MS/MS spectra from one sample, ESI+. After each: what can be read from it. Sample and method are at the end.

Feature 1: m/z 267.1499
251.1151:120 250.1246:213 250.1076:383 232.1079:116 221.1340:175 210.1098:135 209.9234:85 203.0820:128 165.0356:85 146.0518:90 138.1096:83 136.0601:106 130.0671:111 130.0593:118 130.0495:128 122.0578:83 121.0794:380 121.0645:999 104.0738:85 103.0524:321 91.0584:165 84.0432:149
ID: Candidate ion formulas, none certain: C9H23N4O3S+, score 0.83. If right, neutral C9H22N4O3S, [M+H]+. Assuming C9H23N4O3S+: main product ions: 251.1151 C8H19N4O3S+, 250.1246 C9H20N3O3S+, 130.0495 C5H8NO3+, 121.0794 C4H13N2S+, 91.0584 C4H11S+. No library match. RT 5.9 min.

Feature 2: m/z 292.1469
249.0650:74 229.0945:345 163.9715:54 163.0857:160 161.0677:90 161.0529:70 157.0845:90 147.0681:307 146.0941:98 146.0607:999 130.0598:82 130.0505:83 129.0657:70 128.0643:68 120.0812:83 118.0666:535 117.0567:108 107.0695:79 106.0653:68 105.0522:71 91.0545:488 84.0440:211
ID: Best ion formula, uncertain: C18H18N3O+. RT 5.9 min.
Annotated peaks: 84.0440: C4H6NO+ | 91.0545: C7H7+ | 106.0653: C7H8N+ | 118.0666: C8H8N+ | 120.0812: C8H10N+ | 146.0607: C9H8NO+ | 163.0857: C9H11N2O+

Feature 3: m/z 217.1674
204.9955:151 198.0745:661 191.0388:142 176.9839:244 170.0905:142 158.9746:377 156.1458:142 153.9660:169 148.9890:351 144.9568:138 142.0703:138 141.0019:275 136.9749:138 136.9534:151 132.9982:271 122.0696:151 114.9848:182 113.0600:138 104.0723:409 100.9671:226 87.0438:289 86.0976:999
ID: Small ions: 104.0723 C4H10NO2+, 86.0976 C5H12N+. No formula scored well. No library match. RT 5.9 min.

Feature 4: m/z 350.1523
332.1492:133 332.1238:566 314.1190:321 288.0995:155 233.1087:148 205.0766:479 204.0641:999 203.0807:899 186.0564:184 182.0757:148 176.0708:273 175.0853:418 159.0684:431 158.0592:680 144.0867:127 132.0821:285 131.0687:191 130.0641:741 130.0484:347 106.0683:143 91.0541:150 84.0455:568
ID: Candidate ion formulas, none certain: C20H20N3O3+, score 0.56. If right, neutral C20H19N3O3, [M+H]+. Assuming C20H20N3O3+: fragments: 288.0995 C19H14NO2+, 233.1087 C16H13N2+, 205.0766 C14H9N2+, 204.0641 C11H10NO3+, 203.0807 C11H11N2O2+, 186.0564 C11H8NO2+, 176.0708 C10H10NO2+, 175.0853 C10H11N2O+, 158.0592 C10H8NO+, 132.0821 C9H10N+, 130.0641 C9H8N+, 130.0484 C5H8NO3+, 91.0541 C7H7+, 84.0455 C4H6NO+. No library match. RT 6.0 min.

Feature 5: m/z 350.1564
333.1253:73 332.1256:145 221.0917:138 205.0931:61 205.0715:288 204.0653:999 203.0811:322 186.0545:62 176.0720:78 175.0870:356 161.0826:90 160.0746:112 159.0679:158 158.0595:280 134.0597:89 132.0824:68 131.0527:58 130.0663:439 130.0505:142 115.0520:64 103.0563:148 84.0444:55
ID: Candidate ion formulas, none certain: C17H24N3O3S+, score 0.33. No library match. RT 6.0 min.

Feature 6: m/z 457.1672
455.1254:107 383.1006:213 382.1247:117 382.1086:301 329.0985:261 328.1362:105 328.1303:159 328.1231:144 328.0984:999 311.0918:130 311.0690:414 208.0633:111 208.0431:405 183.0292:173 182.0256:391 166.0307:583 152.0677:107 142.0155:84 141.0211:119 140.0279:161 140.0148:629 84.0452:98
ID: Losses from the precursor: C5H7NO3 to 328.1231. Small ions: 84.0452 C4H6NO+. No formula scored well. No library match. RT 6.0 min.

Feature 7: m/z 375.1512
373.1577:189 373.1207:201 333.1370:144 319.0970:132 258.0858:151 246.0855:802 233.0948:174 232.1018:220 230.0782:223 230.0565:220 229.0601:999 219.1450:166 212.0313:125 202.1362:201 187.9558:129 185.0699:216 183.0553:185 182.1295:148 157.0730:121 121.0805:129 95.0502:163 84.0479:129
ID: Losses from the precursor: C2H2O to 333.1370. Candidate ion formulas, none certain: C18H23N4O3S+, score 0.15. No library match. RT 6.0 min.

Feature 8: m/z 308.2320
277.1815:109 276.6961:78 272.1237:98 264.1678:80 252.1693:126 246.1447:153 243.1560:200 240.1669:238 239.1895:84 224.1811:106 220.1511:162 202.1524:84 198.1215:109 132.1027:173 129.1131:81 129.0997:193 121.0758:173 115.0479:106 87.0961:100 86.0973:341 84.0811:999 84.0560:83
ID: Losses from the precursor: C4H8 to 252.1693, C5H8 to 240.1669. Small ions: 86.0973 C5H12N+, 84.0811 C5H10N+. No formula scored well. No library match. RT 6.1 min.

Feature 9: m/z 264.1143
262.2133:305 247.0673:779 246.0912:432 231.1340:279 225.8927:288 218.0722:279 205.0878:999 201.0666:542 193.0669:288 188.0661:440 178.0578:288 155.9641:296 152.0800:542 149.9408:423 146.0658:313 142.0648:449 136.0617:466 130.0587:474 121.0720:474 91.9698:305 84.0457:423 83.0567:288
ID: Losses from the precursor: C2H6O to 218.0722. Small ions: 84.0457 C4H6NO+. No formula scored well. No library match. RT 6.2 min.

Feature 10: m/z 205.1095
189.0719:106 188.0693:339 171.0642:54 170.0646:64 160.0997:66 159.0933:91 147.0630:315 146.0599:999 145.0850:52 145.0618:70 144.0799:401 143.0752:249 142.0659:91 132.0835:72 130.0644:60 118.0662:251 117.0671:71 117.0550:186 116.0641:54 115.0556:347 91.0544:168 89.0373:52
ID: Likely calcium adduct ion: CaC6H19N3O2+. A better scan would help confirm this. RT 6.2 min.

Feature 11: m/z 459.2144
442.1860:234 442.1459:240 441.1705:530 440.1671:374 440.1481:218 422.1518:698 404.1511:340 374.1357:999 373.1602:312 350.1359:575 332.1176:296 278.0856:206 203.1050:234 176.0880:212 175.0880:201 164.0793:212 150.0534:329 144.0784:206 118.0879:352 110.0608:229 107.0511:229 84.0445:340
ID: Losses from the precursor: NH3 to 442.1860. Small ions: 118.0879 C5H12NO2+. No formula scored well. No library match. RT 6.3 min.

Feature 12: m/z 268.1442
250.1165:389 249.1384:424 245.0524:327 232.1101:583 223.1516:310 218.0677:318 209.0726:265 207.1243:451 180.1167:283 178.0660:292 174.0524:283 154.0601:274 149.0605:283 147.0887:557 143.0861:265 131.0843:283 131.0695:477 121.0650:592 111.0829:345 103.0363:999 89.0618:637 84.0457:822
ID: Small ions: 84.0457 C4H6NO+. No formula scored well. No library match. RT 6.3 min.

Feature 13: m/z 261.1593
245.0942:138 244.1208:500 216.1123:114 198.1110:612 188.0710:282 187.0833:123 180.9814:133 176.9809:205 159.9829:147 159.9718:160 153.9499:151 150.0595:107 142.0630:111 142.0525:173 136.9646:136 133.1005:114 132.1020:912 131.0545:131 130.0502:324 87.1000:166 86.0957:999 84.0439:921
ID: Likely formula C15H20N2O2 ([M+H]+, ion C15H21N2O2+). A better scan would help confirm this. RT 6.3 min.
Annotated peaks: 84.0439: C4H6NO+ | 86.0957: C5H12N+ | 132.1020: C6H14NO2+ | 133.1005: C10H13+ | 188.0710: C11H10NO2+ loss of C4H11N

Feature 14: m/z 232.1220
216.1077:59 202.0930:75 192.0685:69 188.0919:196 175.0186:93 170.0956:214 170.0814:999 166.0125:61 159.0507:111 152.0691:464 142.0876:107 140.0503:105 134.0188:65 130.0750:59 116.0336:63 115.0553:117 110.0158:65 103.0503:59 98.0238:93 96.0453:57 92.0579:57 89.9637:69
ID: Candidate ion formulas, none certain: C10H18NO5+, score 0.09. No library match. RT 6.4 min.

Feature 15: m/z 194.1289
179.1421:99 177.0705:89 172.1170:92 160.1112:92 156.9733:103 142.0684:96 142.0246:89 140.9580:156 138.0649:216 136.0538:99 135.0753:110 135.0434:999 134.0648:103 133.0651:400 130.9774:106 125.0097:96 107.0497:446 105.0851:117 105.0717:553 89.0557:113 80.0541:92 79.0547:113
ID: Best ion formula, uncertain: C10H16N3O+. The call may need more than this one scan. RT 6.4 min.

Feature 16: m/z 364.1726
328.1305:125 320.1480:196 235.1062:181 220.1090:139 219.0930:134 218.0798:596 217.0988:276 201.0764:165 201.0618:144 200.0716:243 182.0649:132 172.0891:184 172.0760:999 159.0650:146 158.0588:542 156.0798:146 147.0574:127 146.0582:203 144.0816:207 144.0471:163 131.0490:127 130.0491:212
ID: Candidate ion formulas, none certain: C18H26N3O3S+, score 0.17. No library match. RT 6.4 min.

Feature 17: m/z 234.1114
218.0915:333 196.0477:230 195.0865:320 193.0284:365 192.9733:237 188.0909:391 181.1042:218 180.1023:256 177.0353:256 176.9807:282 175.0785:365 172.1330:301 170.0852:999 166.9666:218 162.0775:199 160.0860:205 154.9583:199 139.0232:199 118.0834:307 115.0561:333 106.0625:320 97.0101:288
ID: Best ion formula, uncertain: C13H16NO3+. A better scan would help confirm this. Much of the strong signal is not assigned to this ion. RT 6.4 min.

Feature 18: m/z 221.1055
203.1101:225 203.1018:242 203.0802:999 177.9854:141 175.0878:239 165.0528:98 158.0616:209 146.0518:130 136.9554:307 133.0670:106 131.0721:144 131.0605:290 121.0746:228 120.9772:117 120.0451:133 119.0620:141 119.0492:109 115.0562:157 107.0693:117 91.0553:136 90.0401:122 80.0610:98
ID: No formula scored well. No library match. RT 6.5 min.

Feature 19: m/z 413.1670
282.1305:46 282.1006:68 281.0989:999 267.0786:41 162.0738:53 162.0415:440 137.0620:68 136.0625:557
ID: Candidate ion formulas, none certain: C21H25N4O3S+, score 0.17. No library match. RT 6.5 min.

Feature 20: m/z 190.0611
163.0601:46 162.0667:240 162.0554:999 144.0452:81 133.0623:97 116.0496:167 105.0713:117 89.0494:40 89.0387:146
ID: Candidate ion formulas, none certain: C9H8N3O2+, score 0.20. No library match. RT 6.5 min.

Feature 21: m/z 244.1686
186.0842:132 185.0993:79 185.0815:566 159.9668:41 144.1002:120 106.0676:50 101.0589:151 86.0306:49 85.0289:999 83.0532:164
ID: Candidate ion formulas, none certain: C11H22N3O3+, score 0.19. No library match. RT 6.5 min.

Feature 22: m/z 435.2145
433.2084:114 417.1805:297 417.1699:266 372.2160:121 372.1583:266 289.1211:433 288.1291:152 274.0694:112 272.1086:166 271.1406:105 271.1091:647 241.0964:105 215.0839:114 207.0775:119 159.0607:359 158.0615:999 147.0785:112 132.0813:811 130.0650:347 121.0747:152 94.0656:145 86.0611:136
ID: Small ions: 86.0611 C4H8NO+. Candidate ion formulas, none certain: C22H31N2O7+, score 0.37. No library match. RT 6.7 min.
